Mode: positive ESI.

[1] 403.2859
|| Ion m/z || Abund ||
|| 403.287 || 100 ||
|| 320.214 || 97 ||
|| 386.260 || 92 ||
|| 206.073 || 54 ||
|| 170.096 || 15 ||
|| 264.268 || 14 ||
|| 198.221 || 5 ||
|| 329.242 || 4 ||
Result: Neutral losses: NH3 to 386.260. Ranked ion formulas (unconfirmed): C25H40ClN2+, score 0.52. If right, neutral C25H39ClN2, [M+H]+. Assuming C25H40ClN2+: fragment formulas: 386.260 C25H37ClN+, 320.214 C20H31ClN+, 264.268 C18H34N+, 206.073 C12H13ClN+, 198.221 C13H28N+, 170.096 C12H12N+. Observed at 1814 s.

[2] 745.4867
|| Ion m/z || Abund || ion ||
|| 219.174 || 100 || C15H23O+ ||
|| 184.073 || 21 || C9H12O4+• ||
|| 163.111 || 10 || C11H15O+ ||
Result: C44H65N4O6+; most likely C44H61N3O6 as [M+NH4]+. No structure assigned. This ion alone may not settle the call. Estimated probability 0.73. Observed at 1833 s.

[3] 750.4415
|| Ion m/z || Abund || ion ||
|| 750.444 || 100 || C44H61N3NaO6+ precursor ||
|| 314.110 || 30 || C14H17N3NaO4+ ||
|| 532.277 || 24 ||  ||
|| 370.173 || 11 || C18H25N3NaO4+ ||
|| 219.174 || 10 || C15H23O+ ||
|| 152.006 || 6 || C3H3N3NaO3+ ||
|| 184.073 || 6 || C10H11NNaO+ ||
|| 241.156 || 3 || C15H22NaO+ ||
|| 185.093 || 3 || C11H14NaO+ ||
|| 588.340 || 2 ||  ||
Result: C44H61N3NaO6+; most likely C44H61N3O6 as [M+Na]+. No structure assigned. Estimated probability 0.86. Observed at 1842 s.
Possible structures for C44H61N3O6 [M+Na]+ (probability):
- CC(C)(C)c1cc(Cn2c(=O)n(Cc3cc(C(C)(C)C)c(O)c(C(C)(C)C)c3)c(=O)n(Cc3cc(C(C)(C)C)c(O)c(C(C)(C)C)c3)c2=O)ccc1O 0.24
- CCCCc1cc(O)ccc1Cn1c(=O)n(Cc2cc(CCCC)c(O)c(CCCC)c2)c(=O)n(Cc2cc(CCCC)c(O)c(CCCC)c2)c1=O 0.03
- other 0.73

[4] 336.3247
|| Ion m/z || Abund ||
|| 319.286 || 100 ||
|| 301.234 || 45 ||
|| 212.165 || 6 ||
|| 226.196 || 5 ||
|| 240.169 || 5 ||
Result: The ion is C22H42NO+. This scan alone may not settle the call. Observed at 1845 s.

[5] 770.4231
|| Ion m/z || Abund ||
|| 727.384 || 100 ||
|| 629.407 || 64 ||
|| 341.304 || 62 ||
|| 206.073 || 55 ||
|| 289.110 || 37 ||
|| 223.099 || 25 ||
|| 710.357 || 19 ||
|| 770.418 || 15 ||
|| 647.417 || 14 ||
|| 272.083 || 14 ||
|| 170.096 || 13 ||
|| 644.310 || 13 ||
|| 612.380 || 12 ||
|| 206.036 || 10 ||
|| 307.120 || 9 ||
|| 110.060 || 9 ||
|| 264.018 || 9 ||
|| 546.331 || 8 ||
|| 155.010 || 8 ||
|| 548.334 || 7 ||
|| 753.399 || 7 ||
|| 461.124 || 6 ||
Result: Neutral losses: C2H8NO4P to 629.407. By mass alone: 170.096 C12H12N+, 110.060 C6H8NO+. Observed at 1847 s.

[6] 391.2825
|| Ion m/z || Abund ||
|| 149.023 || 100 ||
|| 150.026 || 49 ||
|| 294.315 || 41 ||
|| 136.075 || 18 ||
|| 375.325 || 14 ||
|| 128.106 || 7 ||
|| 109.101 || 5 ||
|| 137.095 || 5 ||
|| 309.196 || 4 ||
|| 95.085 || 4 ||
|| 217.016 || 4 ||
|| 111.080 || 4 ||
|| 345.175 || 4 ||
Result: C24H39O4+; most likely C24H38O4 as [M+H]+. No structure assigned. Observed at 1849 s.

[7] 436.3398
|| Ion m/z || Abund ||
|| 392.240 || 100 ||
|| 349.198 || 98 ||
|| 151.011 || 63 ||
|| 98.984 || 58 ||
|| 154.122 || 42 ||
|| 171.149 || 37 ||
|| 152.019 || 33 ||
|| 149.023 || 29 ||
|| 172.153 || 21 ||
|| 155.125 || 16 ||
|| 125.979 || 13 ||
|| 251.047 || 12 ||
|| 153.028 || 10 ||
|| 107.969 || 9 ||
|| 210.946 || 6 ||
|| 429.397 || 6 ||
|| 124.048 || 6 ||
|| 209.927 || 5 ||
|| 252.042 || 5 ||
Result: Best ion formula, uncertain: C26H46NO4+. This scan alone may not settle the call. Some main peaks are unassigned, so the spectrum may be mixed. Observed at 1856 s.

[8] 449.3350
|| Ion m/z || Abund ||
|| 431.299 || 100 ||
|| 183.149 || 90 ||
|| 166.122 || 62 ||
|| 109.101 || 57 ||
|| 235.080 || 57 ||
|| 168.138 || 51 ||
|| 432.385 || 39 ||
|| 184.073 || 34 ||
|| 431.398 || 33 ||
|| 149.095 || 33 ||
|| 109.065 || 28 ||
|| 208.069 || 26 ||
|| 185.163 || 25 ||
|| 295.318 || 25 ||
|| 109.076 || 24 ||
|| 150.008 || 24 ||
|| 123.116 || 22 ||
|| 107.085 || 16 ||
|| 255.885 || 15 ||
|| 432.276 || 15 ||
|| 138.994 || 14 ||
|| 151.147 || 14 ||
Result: By mass alone: 123.116 C9H15+, 109.101 C8H13+, 109.076 C6H9N2+, 109.065 C7H9O+, 107.085 C8H11+. Observed at 1860 s.

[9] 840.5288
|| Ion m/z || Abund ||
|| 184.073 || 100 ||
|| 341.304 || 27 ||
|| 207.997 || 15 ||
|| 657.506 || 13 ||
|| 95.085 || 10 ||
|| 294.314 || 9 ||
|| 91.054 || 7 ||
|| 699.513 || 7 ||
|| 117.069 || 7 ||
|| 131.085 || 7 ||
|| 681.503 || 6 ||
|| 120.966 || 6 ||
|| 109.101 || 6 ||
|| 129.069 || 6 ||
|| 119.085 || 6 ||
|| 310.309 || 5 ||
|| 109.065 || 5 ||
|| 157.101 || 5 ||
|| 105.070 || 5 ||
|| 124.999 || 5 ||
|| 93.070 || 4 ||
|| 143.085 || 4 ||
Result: By mass alone: 157.101 C12H13+, 131.085 C10H11+, 129.069 C10H9+, 119.085 C9H11+, 117.069 C9H9+, 109.101 C8H13+, 109.065 C7H9O+, 105.070 C8H9+, 95.085 C7H11+, 91.054 C7H7+. Observed at 1864 s.

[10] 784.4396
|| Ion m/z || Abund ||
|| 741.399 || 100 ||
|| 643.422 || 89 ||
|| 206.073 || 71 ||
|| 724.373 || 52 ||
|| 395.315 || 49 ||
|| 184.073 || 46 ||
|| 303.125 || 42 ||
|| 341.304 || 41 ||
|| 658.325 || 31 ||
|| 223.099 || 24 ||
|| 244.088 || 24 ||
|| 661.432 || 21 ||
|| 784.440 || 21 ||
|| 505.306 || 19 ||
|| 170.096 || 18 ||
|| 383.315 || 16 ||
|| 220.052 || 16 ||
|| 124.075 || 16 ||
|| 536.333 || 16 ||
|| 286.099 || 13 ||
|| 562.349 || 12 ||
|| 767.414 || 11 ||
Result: Neutral losses: NH3 to 767.414, C2H8NO4P to 643.422. By mass alone: 170.096 C12H12N+, 124.075 C7H10NO+. Observed at 1865 s.

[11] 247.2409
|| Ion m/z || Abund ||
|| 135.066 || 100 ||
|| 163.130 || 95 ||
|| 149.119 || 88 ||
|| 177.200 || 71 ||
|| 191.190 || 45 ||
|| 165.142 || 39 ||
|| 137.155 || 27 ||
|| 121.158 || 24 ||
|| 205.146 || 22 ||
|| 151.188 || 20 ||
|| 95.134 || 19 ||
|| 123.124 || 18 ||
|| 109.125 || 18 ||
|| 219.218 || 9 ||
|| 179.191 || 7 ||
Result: The ion is C18H31+. This scan alone may not settle the call. Some main peaks are unassigned, so the spectrum may be mixed. Observed at 1871 s.

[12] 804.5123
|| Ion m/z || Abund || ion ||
|| 184.073 || 100 || C5H15NO4P+ ||
|| 109.065 || 55 || C7H9O+ ||
|| 663.499 || 38 || C43H67O5+ ||
|| 621.437 || 37 ||  ||
|| 804.518 || 36 || C45H75NO9P+ precursor ||
|| 341.304 || 33 || C21H41O3+ ||
|| 135.080 || 22 || C9H11O+ ||
|| 379.225 || 20 ||  ||
|| 131.085 || 15 || C10H11+ ||
|| 173.096 || 15 || C12H13O+ ||
|| 187.111 || 15 || C13H15O+ ||
|| 146.981 || 15 ||  ||
|| 161.095 || 14 || C11H13O+ ||
|| 213.127 || 13 || C15H17O+ ||
|| 117.070 || 11 || C9H9+ ||
|| 323.201 || 10 || C22H27O2+ ||
|| 95.085 || 10 || C7H11+ ||
|| 199.111 || 10 || C14H15O+ ||
|| 149.096 || 10 || C10H13O+ ||
|| 366.241 || 9 ||  ||
|| 105.070 || 9 || C8H9+ ||
|| 159.080 || 9 || C11H11O+ ||
Result: Best ion formula, uncertain: C45H75NO9P+. Estimated probability 0.80. Observed at 1871 s.

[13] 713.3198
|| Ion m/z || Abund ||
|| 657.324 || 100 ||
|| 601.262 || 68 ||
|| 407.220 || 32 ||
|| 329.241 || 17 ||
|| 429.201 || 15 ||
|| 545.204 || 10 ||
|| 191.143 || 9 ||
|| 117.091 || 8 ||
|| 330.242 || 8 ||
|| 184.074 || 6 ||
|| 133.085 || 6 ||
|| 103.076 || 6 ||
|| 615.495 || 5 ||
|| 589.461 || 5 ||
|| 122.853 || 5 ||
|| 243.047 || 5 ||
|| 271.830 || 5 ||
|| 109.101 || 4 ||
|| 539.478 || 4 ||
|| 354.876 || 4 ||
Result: By mass alone: 117.091 C6H13O2+, 103.076 C5H11O2+. Observed at 1884 s.

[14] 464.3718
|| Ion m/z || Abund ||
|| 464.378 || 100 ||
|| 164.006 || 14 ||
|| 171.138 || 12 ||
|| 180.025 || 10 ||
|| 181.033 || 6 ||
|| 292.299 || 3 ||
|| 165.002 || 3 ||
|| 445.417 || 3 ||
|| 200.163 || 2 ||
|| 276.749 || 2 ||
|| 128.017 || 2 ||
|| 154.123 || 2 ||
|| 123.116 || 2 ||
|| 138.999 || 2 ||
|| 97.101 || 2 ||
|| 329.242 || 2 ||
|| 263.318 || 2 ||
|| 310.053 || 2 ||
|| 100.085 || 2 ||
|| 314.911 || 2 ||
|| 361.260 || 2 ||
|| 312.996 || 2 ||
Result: By mass alone: 171.138 C10H19O2+, 154.123 C9H16NO+, 123.116 C9H15+, 97.101 C7H13+. Observed at 1889 s.

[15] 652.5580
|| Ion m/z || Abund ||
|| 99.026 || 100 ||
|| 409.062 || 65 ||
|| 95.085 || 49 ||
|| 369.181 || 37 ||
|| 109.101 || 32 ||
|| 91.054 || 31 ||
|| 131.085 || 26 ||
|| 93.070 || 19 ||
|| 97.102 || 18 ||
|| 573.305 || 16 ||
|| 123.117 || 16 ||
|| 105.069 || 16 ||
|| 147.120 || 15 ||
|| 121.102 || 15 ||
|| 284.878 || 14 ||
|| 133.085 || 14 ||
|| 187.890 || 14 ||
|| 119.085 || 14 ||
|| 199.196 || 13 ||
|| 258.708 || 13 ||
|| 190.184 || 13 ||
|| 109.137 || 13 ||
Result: By mass alone: 131.085 C10H11+, 123.117 C9H15+, 121.102 C9H13+, 119.085 C9H11+, 109.101 C8H13+, 105.069 C8H9+, 97.102 C7H13+, 95.085 C7H11+, 93.070 C7H9+, 91.054 C7H7+. Commonly read as 91.054 (benzyl or tropylium), though other structures fit. Observed at 1894 s.

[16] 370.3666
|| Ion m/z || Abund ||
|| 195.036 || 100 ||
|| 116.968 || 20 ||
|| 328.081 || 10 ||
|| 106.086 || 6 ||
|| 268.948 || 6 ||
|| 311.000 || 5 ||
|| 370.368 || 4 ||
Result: Best ion formula, uncertain: C23H48NO2+. This scan alone may not settle the call. Some main peaks are unassigned, so the spectrum may be mixed. Observed at 1903 s.

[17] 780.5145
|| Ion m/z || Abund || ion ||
|| 184.073 || 100 || C5H15NO4P+ ||
|| 341.303 || 42 || C21H41O3+ ||
|| 780.520 || 41 || C43H75NO9P+ precursor ||
|| 215.142 || 37 || C15H19O+ ||
|| 355.226 || 20 || C23H31O3+ ||
|| 639.500 || 17 || C41H67O5+ ||
|| 440.220 || 13 || C22H35NO6P+ ||
|| 149.096 || 10 || C10H13O+ ||
|| 514.259 || 10 ||  ||
|| 151.112 || 10 || C10H15O+ ||
|| 281.190 || 8 || C20H25O+ ||
|| 597.440 || 6 || C38H62O3P+ ||
|| 720.390 || 6 ||  ||
|| 177.127 || 5 || C12H17O+ ||
|| 342.245 || 5 ||  ||
|| 395.311 || 5 ||  ||
|| 119.085 || 5 || C9H11+ ||
|| 376.035 || 4 ||  ||
|| 356.886 || 4 ||  ||
|| 554.311 || 4 ||  ||
|| 661.065 || 4 ||  ||
Result: Best ion formula, uncertain: C43H75NO9P+. Estimated probability 0.54. Observed at 1906 s.

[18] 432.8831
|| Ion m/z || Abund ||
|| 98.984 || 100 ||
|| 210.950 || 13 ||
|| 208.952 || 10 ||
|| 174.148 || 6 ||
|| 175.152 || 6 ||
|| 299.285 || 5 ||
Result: Reads as inorganic or metal-containing ion. Estimated probability 0.80. Observed at 1924 s.

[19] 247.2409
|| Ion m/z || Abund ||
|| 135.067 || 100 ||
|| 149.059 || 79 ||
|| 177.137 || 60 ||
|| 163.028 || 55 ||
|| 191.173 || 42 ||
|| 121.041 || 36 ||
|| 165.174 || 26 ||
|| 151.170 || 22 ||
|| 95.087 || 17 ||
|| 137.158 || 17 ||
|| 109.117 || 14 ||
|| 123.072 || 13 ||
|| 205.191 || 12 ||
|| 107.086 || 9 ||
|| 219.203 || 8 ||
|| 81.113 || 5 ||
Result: The ion is C18H31+. This scan alone may not settle the call. Some main peaks are unassigned, so the spectrum may be mixed. Observed at 1932 s.

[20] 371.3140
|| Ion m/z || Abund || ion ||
|| 111.044 || 100 || C6H7O2+ ||
|| 129.054 || 96 || C6H9O3+ ||
|| 101.060 || 54 || C5H9O2+ ||
|| 112.047 || 39 ||  ||
|| 130.057 || 31 ||  ||
|| 116.107 || 27 ||  ||
|| 147.065 || 18 || C6H11O4+ ||
|| 102.063 || 17 ||  ||
|| 196.039 || 15 ||  ||
|| 283.263 || 14 || C18H35O2+ loss of C4H8O2 ||
|| 195.035 || 12 ||  ||
|| 98.096 || 10 ||  ||
|| 297.278 || 7 || C19H37O2+ loss of C3H6O2 ||
|| 148.068 || 5 ||  ||
|| 128.953 || 5 ||  ||
Result: [M+H]+ of C22H42O4; best candidate, uncertain: Di(2-ethylhexyl) adipate, CCCCC(CC)COC(=O)CCCCC(=O)OCC(CC)CCCC. Class: Fatty Acyls. Estimated probability 0.70. Observed at 1936 s.
Possible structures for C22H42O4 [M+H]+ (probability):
- Di(2-ethylhexyl) adipate, CCCCC(CC)COC(=O)CCCCC(=O)OCC(CC)CCCC 0.70
- Dioctyl adipate, CCCCCCCCOC(=O)CCCCC(=O)OCCCCCCCC 0.08
- other 0.22

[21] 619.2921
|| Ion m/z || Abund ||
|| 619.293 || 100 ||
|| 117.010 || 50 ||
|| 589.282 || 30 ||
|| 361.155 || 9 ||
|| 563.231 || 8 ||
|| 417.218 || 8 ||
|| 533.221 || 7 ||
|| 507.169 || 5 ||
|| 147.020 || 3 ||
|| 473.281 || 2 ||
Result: Neutral losses: CH2O to 589.282, C4H8 to 563.231. Ranked ion formulas (unconfirmed): C33H49O7P2+, score 0.18. Observed at 1940 s.

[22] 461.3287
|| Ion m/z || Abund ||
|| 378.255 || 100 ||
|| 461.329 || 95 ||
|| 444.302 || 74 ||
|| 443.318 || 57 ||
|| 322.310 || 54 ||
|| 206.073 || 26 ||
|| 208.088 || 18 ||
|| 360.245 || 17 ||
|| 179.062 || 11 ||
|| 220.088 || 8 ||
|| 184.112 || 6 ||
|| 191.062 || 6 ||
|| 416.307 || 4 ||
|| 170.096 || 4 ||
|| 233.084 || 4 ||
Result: Neutral losses: NH3 to 444.302, H2O to 443.318. Ranked ion formulas (unconfirmed): C28H46ClN2O+, score 0.10. Observed at 1942 s.

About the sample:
Organism or sample type: Mus musculus
Instrument: LTQ Orbitrap Velos
Treatment: wild-type West Nile virus
Method: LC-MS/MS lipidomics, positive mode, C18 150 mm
Time: 6 days
Extract: MPLEx chloroform/methanol, lipid phase
Strain: C57BL/6J
Material: brain cortex
Study: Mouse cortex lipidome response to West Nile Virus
Tags: omics, lipidomics, WNV
MassIVE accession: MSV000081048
